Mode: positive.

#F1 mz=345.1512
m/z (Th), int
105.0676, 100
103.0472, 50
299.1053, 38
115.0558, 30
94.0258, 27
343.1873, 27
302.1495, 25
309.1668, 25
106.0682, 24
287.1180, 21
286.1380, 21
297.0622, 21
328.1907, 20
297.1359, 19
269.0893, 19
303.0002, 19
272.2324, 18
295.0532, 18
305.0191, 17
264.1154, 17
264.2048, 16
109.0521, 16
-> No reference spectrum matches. No formula scored well. Precursor loses C2H6O to 299.1053. Retention 12.6 min.

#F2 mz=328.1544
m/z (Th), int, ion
328.1534, 100, precursor
103.0535, 47, C8H7+
121.0644, 33, C8H9O+
91.0556, 13, C7H7+
133.0264, 12, C8H5O2+
122.0726, 11, 
107.0808, 8, 
282.1130, 7, C17H16NO3+ loss of C2H6O
311.0998, 7, 
102.0373, 7, 
130.0597, 7, 
118.0353, 6, 
105.0417, 6, 
163.0649, 5, 
160.0885, 5, 
309.2315, 5, 
278.0442, 5, 
304.1283, 5, 
142.0720, 5, 
277.2104, 5, 
255.0798, 4, 
275.2437, 4, 
-> C19H22NO4+; most likely C19H21NO4 as [M+H]+. No structure assigned. (p = 0.82). Retention 12.8 min.

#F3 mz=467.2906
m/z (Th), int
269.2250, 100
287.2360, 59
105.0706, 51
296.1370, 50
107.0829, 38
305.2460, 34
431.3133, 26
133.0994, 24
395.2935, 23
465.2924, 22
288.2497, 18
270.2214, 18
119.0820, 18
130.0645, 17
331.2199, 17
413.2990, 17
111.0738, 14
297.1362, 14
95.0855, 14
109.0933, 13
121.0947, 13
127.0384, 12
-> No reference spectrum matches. No formula scored well. Precursor loses HCl to 431.3133. Low-mass fragments fit 121.0947 C4H13N2O2+. Retention 12.8 min.

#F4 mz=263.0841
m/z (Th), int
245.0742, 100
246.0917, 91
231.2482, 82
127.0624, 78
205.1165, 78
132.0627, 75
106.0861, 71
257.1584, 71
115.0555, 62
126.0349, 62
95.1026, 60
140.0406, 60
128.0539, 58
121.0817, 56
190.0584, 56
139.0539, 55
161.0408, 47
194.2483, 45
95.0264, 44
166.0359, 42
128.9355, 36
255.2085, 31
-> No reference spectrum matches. No formula scored well. Precursor loses H2O to 245.0742. Low-mass fragments fit 106.0861 C4H12NO2+. Retention 12.9 min.

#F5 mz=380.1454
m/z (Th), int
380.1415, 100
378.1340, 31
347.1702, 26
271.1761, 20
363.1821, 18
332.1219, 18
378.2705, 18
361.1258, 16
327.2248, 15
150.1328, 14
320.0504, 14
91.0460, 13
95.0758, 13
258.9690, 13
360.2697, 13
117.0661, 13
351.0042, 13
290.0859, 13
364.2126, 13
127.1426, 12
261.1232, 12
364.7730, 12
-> Composition C20H23NNaO5+; not identified further. This ion alone may not settle the call. Retention 13.2 min.

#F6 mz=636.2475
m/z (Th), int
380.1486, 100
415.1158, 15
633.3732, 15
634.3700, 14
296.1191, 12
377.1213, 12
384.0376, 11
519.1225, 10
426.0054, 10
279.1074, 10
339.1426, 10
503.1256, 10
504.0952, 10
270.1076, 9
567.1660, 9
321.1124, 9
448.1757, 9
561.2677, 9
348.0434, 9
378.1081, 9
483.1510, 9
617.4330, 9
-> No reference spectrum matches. Candidate ion formulas, none certain: C34H38NO11+, score 0.15. Retention 13.2 min.

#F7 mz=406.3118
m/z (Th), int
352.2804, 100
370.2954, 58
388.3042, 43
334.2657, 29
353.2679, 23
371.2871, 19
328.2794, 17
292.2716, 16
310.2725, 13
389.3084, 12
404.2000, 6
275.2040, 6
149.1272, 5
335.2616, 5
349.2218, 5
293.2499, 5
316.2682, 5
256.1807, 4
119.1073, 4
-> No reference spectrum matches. Candidate ion formulas, none certain: C21H44NO6+, score 0.67. The first would be C21H43NO6 as [M+H]+. If C21H44NO6+: fragments: 388.3042 C21H42NO5+, 370.2954 C21H40NO4+, 353.2679 C21H37O4+, 352.2804 C21H38NO3+, 328.2794 C19H38NO3+, 310.2725 C19H36NO2+, 119.1073 C6H15O2+. Precursor loses 3 H2O to 352.2804. Retention 13.3 min.

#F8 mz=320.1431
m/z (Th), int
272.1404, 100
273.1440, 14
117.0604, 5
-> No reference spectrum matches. Candidate ion formulas, none certain: C16H22N3O2S+, score 0.31. Precursor loses CH4S to 272.1404. Retention 13.3 min.

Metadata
Organism or sample type: Bacteria (unidentified marine isolate)
Mass spectrometer: micrOTOF-Q II
This injection: medium: A1 liquid medium; extract: ethyl acetate; material: bacterial culture extract; insecticidal activity class: C; method: C18 reverse phase, ESI positive, micrOTOF-Q II
Title: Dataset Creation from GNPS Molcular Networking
